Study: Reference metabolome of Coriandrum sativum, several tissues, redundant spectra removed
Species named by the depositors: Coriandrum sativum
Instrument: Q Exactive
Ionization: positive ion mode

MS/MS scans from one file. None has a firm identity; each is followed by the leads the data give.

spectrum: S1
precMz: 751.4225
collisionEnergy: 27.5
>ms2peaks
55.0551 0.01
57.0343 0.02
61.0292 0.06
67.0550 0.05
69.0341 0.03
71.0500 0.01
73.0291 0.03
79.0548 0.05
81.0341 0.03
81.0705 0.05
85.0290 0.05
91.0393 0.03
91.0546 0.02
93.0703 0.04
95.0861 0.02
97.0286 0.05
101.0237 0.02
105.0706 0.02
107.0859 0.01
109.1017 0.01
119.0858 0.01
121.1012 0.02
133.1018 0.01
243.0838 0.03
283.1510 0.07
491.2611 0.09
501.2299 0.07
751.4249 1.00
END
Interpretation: Formula candidates: C38H64NaO13+, score 0.22. Fragments with one fitting formula: 133.1018 C10H13+, 121.1012 C9H13+, 119.0858 C9H11+, 109.1017 C8H13+, 107.0859 C8H11+, 105.0706 C8H9+, 101.0237 C4H5O3+, 97.0286 C5H5O2+, 95.0861 C7H11+, 93.0703 C7H9+, 91.0546 C7H7+, 91.0393 C3H7O3+, 85.0290 C4H5O2+, 81.0705 C6H9+, 81.0341 C5H5O+, 79.0548 C6H7+, 73.0291 C3H5O2+, 69.0341 C4H5O+, 67.0550 C5H7+. Possible markers: 91.0546 (benzyl or tropylium).

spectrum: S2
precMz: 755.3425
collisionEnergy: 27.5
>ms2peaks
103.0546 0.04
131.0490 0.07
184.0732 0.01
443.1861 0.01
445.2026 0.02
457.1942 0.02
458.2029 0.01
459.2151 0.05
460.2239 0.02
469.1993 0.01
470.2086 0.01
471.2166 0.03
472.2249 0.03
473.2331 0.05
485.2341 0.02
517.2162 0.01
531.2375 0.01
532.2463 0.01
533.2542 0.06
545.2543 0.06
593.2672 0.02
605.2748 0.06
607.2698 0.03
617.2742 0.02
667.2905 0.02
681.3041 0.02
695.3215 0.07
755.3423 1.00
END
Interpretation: Neutral losses: C2H4O2 to 695.3215. Fragments with one fitting formula: 103.0546 C8H7+.

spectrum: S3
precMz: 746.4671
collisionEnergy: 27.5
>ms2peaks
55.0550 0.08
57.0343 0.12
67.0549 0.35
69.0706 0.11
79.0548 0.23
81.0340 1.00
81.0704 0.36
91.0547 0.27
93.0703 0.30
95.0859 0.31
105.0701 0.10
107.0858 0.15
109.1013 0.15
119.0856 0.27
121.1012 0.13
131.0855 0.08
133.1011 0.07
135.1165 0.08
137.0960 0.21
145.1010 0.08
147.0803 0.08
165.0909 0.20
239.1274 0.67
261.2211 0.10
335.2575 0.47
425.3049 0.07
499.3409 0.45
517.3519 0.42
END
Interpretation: Fragments with one fitting formula: 145.1010 C11H13+, 135.1165 C10H15+, 133.1011 C10H13+, 131.0855 C10H11+, 121.1012 C9H13+, 119.0856 C9H11+, 109.1013 C8H13+, 107.0858 C8H11+, 105.0701 C8H9+, 95.0859 C7H11+, 93.0703 C7H9+, 91.0547 C7H7+, 81.0704 C6H9+, 81.0340 C5H5O+, 79.0548 C6H7+, 69.0706 C5H9+, 67.0549 C5H7+. Possible markers: 91.0547 (benzyl or tropylium).
